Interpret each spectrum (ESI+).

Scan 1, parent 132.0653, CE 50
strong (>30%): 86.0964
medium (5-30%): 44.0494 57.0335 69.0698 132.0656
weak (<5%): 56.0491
Composition C5H10NO3+; not identified further. Much of the strong signal is not assigned to this ion. The spectrum may be mixed. tR 15.1 min.

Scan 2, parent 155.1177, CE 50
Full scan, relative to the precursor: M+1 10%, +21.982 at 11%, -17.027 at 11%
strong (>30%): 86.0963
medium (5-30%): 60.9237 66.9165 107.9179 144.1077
Composition C8H15N2O+; not identified further. Much of the strong signal is not assigned to this ion. tR 15.1 min.

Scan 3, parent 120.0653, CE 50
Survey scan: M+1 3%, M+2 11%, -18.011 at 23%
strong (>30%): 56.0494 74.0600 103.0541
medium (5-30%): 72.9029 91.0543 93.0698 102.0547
Composition C4H10NO3+; not identified further. tR 15.1 min.

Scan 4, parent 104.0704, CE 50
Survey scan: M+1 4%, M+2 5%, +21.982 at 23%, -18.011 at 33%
strong (>30%): 56.0495 [C3H6N+] 61.0107
medium (5-30%): 54.9526 58.0649 [C3H8N+]
Likely formula C4H9NO2 ([M+H]+, ion C4H10NO2+). Estimated probability 0.84. tR 15.1 min.
Chance of each structure for C4H9NO2 [M+H]+: (3-aminooxetan-3-yl)methanol, NC1(CO)COC1, p=0.11; not listed, p=0.89

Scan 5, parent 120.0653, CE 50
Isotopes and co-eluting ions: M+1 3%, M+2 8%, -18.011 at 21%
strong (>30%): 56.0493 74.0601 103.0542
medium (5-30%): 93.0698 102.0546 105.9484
Composition C4H10NO3+; not identified further. tR 15.1 min.

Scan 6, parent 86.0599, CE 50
strong (>30%): 41.0385 [C3H5+] 43.0541 [C3H7+] 44.0494 [C2H6N+] 69.0698
medium (5-30%): 58.0652 [C3H8N+] 60.8891 86.0600 [C4H8NO+ (precursor)]
Likely formula C4H7NO ([M+H]+, ion C4H8NO+). Estimated probability 0.89. The spectrum may be mixed. tR 15.1 min.
Chance of each structure for C4H7NO [M+H]+: pyrrolidin-3-one, O=C1CCNC1, p=0.10; 2-methylazetidin-3-one, CC1NCC1=O, p=0.03; not listed, p=0.87

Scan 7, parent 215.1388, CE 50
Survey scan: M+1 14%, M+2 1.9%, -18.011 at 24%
strong (>30%): 70.0650 [C4H8N+]
medium (5-30%): 57.0036 131.9546 187.1228
Best ion formula, uncertain: C10H19N2O3+. Likely class: Carboxylic acids and derivatives. Estimated probability 0.90. tR 15.1 min.

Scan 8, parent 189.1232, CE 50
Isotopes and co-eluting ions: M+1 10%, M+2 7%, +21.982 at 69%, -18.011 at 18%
strong (>30%): 53.9378 86.0967 [C5H12N+] 120.0810 144.0790
Best ion formula, uncertain: C8H17N2O3+. Likely class: Carboxylic acids and derivatives. Estimated probability 0.90. tR 15.1 min.

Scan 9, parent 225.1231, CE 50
strong (>30%): 58.0651 [C3H8N+] 84.0445 [C4H6NO+] 86.0965 [C5H12N+] 168.0686 225.1264
medium (5-30%): 198.0574
Composition C11H17N2O3+; not identified further. This scan alone may not settle the call. Estimated probability 0.97. The spectrum may be mixed. tR 15.1 min.

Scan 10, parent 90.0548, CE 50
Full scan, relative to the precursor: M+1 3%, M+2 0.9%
strong (>30%): 44.0494 [C2H6N+]
medium (5-30%): 40.0301 53.0448 72.0806 79.0012
Likely formula C3H7NO2 ([M+H]+, ion C3H8NO2+). Estimated probability 0.73. tR 15.1 min.
Chance of each structure for C3H7NO2 [M+H]+: Sarcosine, CNCC(=O)O, p=0.26; not listed, p=0.74

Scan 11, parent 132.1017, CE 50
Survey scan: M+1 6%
strong (>30%): 86.0963 [C5H12N+]
medium (5-30%): 44.0495 [C2H6N+] 56.0495 [C3H6N+] 57.0333 [C3H5O+] 69.0700 [C5H9+]
weak (<5%): 43.0542 [C3H7+] 58.0288 58.0651 [C3H8N+]
Likely Leucine, CC(C)CC(N)C(=O)O or a close isomer (C6H13NO2, [M+H]+). Likely class: Carboxylic acids and derivatives. Estimated probability 0.84. tR 15.1 min.
Chance of each structure for C6H13NO2 [M+H]+: Leucine, CC(C)CC(N)C(=O)O, p=0.84; not listed, p=0.16

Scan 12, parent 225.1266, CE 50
strong (>30%): 58.0651 [C3H8N+] 84.0445 [C4H6NO+] 86.0965 [C5H12N+] 168.0686 [C5H14NO3S+]
medium (5-30%): 225.1241
Best ion formula, uncertain: C8H21N2O3S+. Estimated probability 0.60. The spectrum may be mixed. tR 15.1 min.
Chance of each structure for C8H21N2O3S [M]+: 3-aminopropyl-dimethyl-(3-sulfopropyl)azanium, C[N+](C)(CCCN)CCCS(=O)(=O)O, p=0.24; not listed, p=0.76

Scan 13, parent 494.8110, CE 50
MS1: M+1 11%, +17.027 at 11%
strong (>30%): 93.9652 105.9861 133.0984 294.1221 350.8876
Reads as inorganic or metal-containing ion. Estimated probability 0.65. tR 15.1 min.

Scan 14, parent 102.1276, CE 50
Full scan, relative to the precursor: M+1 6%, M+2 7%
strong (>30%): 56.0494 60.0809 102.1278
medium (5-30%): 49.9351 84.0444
Likely formula C6H15N ([M+H]+, ion C6H16N+). tR 15.1 min.

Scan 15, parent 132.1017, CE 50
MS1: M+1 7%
strong (>30%): 86.0963 [C5H12N+]
medium (5-30%): 44.0495 [C2H6N+] 57.0335 [C3H5O+] 58.0287 [C2H4NO+] 58.0651 [C3H8N+]
weak (<5%): 41.0387 50.0551 58.0426 69.0696 [C5H9+] 86.0600 [C4H8NO+]
Likely Leucine, CC(C)CC(N)C(=O)O or a close isomer (C6H13NO2, [M+H]+). Likely class: Carboxylic acids and derivatives. Estimated probability 0.83. tR 15.1 min.
Chance of each structure for C6H13NO2 [M+H]+: Leucine, CC(C)CC(N)C(=O)O, p=0.83; not listed, p=0.17

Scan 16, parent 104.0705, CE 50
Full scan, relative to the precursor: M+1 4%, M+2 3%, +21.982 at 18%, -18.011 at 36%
strong (>30%): 56.0495 [C3H6N+] 58.0652 [C3H8N+] 61.0108
Likely formula C4H9NO2 ([M+H]+, ion C4H10NO2+). Estimated probability 0.85. tR 15.0 min.
Chance of each structure for C4H9NO2 [M+H]+: (3-aminooxetan-3-yl)methanol, NC1(CO)COC1, p=0.11; not listed, p=0.89

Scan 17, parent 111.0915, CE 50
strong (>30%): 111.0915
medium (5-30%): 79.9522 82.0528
Composition C6H11N2+; not identified further. Another ion of the same compound would help confirm this. The spectrum may be mixed. tR 15.0 min.

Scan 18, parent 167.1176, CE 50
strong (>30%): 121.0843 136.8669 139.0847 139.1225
Best ion formula, uncertain: C9H15N2O+. Much of the strong signal is not assigned to this ion. The spectrum may be mixed. tR 15.1 min.

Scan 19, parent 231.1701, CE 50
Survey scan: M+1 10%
strong (>30%): 72.0807 [C4H10N+] 86.0963 [C5H12N+]
medium (5-30%): 55.0542 [C4H7+] 105.0652 [C3H9N2O2+]
[M+H]+ of C11H22N2O3; a weak lead is ValylIsoleucine, CCC(C)C(NC(=O)C(N)C(C)C)C(=O)O or something close to it. Likely class: Carboxylic acids and derivatives. Estimated probability 0.55. tR 15.1 min.

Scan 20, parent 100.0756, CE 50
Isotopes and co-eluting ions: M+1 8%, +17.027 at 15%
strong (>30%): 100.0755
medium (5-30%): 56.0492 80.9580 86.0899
Composition C5H10NO+; not identified further. tR 15.0 min.

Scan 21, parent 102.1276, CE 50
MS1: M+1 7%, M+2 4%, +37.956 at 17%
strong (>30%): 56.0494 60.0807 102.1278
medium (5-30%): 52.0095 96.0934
Likely formula C6H15N ([M+H]+, ion C6H16N+). tR 15.1 min.

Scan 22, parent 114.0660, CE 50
strong (>30%): 44.0495 [C2H6N+] 77.8926 114.0664 [C4H8N3O+ (precursor)]
Likely Creatinine, CN1CC(=O)NC1=N (C4H7N3O, [M+H]+). This scan alone may not settle the call. Estimated probability 0.74. The spectrum may be mixed. tR 15.1 min.
Chance of each structure for C4H7N3O [M+H]+: Creatinine, CN1CC(=O)NC1=N, p=0.74; not listed, p=0.26

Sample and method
MS platform: Thermo Orbitrap Exploris 240
Run type: blank
Sample metadata: material: Bacterial cells
Title: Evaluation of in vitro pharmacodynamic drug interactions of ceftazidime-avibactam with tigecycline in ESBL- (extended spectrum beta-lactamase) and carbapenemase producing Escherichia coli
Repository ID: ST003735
